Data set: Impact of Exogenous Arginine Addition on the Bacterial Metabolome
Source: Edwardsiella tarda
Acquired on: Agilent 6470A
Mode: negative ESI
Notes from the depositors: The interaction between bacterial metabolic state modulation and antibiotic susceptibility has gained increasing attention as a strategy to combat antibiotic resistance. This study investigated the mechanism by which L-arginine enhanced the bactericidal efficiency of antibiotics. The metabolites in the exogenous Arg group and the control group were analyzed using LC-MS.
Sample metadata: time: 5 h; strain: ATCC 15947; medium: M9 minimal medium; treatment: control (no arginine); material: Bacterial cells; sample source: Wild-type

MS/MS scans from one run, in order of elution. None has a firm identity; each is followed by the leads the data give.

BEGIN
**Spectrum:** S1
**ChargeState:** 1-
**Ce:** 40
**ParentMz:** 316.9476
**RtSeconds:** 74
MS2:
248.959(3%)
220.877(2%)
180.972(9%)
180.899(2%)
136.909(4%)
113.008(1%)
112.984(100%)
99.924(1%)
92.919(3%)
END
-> Reads as inorganic or metal-containing ion. Confidence 0.80.

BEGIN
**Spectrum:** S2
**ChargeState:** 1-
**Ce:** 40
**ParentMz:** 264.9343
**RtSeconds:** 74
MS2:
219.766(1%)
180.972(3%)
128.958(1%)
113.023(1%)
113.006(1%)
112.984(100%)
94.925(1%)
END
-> Probably not a sample metabolite as such: salt cluster ion, C4H4O8Na2K-. Confidence 0.96.

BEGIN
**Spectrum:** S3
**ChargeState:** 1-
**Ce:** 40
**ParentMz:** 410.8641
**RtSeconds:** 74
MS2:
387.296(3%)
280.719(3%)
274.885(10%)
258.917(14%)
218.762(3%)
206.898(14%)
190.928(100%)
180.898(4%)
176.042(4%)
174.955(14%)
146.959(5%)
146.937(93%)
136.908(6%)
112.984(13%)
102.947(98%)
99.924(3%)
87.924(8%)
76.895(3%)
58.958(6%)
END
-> Reads as inorganic or metal-containing ion. Confidence 0.80.

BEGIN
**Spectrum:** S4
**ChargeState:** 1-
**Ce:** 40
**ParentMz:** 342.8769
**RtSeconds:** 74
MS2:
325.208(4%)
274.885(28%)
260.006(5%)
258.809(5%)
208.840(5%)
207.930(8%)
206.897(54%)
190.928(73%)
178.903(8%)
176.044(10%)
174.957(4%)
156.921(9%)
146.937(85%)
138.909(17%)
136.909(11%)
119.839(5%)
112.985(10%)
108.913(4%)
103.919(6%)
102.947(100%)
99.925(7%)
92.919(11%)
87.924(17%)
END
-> Reads as inorganic or metal-containing ion. Confidence 0.80.

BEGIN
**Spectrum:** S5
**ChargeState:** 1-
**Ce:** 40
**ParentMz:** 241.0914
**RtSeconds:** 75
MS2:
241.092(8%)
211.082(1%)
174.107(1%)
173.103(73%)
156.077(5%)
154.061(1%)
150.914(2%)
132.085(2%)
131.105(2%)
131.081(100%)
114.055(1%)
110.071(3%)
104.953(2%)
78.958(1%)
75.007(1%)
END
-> Ion C7H14N4NaO4-, likely [M-H+HCOONa]- of C6H14N4O2; structure open. This ion alone may not settle the call. Confidence 0.88.
Peak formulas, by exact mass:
  241.092 C7H14N4NaO4- precursor
  173.103 C6H13N4O2-
  156.077 C6H10N3O2-
  131.081 C5H11N2O2-

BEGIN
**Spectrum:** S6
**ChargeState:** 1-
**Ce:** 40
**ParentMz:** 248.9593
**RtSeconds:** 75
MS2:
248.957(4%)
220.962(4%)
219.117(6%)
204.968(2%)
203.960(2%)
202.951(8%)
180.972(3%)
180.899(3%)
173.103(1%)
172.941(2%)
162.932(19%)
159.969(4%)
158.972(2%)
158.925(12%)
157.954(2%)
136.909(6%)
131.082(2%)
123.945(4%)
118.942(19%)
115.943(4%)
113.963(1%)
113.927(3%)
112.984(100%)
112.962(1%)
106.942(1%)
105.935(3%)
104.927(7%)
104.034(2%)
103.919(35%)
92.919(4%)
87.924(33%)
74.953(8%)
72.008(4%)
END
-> Reads as inorganic or metal-containing ion. Confidence 0.65.

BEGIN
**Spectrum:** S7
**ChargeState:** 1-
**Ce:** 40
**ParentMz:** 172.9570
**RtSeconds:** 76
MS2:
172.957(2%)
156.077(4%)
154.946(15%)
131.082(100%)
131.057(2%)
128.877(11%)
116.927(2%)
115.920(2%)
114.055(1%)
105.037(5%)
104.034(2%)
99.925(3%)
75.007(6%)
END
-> No annotation. The spectrum may be mixed.

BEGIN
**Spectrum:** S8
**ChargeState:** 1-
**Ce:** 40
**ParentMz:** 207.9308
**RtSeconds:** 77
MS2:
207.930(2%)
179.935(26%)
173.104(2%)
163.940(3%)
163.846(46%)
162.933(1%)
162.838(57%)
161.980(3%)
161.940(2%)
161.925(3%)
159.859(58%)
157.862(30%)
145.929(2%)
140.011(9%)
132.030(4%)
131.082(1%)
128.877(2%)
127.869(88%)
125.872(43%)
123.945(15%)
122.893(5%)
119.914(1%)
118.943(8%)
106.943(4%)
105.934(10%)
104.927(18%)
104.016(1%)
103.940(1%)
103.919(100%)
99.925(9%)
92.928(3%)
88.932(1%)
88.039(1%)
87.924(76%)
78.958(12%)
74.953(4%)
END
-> Reads as inorganic or metal-containing ion. Confidence 0.80.

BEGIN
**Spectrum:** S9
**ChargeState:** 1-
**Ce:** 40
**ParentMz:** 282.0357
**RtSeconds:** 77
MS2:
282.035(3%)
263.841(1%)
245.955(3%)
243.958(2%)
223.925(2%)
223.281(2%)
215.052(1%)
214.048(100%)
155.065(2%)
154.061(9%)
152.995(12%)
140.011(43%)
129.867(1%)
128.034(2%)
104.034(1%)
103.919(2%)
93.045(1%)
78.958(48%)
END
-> [M-H+HCOONa]- of C5H14NO6P; best candidate, uncertain: glycerol-3-phosphoethanolamine, NCCOP(=O)(O)OCC(O)CO. This ion alone may not settle the call. Confidence 0.70.
Peak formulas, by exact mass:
  282.035 C6H14NNaO8P- precursor
  214.048 C5H13NO6P-
  152.995 C3H6O5P-
  140.011 C2H7NO4P-
  78.958 O3P-

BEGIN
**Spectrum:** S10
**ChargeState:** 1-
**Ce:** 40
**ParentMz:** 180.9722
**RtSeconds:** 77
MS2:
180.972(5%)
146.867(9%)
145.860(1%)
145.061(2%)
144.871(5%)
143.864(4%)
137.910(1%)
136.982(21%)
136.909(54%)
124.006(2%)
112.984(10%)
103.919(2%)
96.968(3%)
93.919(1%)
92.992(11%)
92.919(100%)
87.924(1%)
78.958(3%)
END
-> Reads as inorganic or metal-containing ion. Confidence 0.80. The spectrum may be mixed.

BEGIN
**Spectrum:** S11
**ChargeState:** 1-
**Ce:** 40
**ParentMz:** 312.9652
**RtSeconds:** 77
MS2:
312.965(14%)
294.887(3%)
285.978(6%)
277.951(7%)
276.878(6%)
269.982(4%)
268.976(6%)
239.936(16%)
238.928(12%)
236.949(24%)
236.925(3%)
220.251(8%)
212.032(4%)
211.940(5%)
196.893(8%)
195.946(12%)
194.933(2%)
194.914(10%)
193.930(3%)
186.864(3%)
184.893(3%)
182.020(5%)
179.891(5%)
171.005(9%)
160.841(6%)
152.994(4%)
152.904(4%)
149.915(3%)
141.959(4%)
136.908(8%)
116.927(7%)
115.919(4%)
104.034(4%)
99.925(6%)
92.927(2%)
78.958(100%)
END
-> Reads as inorganic or metal-containing ion. Confidence 0.80.

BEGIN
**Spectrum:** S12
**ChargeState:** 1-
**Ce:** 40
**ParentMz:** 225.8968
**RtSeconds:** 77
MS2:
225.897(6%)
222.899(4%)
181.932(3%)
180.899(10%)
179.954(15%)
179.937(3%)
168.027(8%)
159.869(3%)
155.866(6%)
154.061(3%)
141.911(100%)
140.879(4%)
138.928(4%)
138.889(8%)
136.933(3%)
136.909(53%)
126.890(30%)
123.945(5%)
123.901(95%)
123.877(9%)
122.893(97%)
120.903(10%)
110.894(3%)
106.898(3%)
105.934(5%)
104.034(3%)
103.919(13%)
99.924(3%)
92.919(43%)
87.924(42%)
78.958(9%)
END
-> Reads as inorganic or metal-containing ion. Confidence 0.80.

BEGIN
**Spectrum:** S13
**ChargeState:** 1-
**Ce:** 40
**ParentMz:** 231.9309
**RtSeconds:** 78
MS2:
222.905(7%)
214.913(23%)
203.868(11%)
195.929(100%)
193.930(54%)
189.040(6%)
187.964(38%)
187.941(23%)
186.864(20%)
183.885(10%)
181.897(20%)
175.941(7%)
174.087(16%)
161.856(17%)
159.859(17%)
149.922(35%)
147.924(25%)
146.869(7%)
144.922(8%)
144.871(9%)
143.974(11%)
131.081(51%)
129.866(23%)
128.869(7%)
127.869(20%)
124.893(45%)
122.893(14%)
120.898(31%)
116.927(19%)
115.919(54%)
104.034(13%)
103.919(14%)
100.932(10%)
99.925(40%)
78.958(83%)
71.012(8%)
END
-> Reads as inorganic or metal-containing ion. Confidence 0.65. The spectrum may be mixed.

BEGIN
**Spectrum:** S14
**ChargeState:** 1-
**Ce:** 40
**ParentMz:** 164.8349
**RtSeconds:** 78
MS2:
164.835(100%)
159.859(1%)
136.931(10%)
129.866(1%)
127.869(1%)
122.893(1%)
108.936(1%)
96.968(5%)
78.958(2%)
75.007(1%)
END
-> Reads as inorganic or metal-containing ion. Confidence 0.80.

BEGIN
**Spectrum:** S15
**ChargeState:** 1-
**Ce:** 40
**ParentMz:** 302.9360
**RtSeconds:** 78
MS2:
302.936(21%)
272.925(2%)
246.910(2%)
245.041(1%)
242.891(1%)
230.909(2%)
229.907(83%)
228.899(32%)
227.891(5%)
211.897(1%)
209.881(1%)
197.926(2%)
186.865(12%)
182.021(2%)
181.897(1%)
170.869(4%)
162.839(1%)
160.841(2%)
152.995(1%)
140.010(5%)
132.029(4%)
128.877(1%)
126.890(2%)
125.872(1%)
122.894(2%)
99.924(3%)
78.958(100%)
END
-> Reads as inorganic or metal-containing ion. Confidence 0.80.

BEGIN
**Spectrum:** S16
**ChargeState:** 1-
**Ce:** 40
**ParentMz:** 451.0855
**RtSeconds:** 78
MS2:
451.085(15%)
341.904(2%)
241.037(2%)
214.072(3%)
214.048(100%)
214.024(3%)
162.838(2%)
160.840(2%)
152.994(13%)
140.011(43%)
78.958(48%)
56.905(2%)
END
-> Ion formula probably C10H26N2NaO12P2-. This ion alone may not settle the call. Confidence 0.76.
Peak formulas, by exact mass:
  451.085 C10H26N2NaO12P2- precursor
  78.958 O3P-
